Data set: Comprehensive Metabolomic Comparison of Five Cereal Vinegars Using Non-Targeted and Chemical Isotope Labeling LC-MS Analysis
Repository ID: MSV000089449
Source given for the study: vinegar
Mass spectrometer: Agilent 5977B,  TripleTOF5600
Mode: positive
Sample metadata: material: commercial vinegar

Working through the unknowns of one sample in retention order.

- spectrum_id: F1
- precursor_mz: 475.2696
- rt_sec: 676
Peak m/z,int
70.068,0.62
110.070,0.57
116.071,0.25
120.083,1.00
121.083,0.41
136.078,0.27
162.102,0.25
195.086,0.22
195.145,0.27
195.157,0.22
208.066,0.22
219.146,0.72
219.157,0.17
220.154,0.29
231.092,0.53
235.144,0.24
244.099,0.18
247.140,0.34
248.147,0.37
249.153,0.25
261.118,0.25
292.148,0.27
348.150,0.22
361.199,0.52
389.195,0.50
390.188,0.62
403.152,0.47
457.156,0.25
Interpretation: Fragments with one fitting formula: 116.071 C5H10NO2+.

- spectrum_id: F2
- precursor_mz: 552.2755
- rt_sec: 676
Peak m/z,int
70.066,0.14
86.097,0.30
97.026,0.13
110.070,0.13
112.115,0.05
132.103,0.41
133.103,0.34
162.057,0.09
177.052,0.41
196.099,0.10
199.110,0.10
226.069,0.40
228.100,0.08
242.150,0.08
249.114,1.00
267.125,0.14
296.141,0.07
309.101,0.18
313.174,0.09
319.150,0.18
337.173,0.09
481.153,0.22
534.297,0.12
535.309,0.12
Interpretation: Fragments with one fitting formula: 132.103 C6H14NO2+, 86.097 C5H12N+, 70.066 C4H8N+. Often a marker: 86.097 (leucine or isoleucine immonium); isomers are possible.

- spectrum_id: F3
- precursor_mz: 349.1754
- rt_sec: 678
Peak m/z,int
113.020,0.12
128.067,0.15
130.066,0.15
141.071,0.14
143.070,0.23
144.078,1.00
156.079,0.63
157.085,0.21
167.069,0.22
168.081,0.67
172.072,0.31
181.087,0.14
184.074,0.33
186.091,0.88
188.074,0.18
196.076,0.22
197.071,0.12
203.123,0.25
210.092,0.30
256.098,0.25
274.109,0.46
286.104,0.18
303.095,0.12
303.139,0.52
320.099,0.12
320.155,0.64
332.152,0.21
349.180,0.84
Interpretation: Fragments with one fitting formula: 130.066 C9H8N+. Often a marker: 130.066 (indole methylene); isomers are possible.
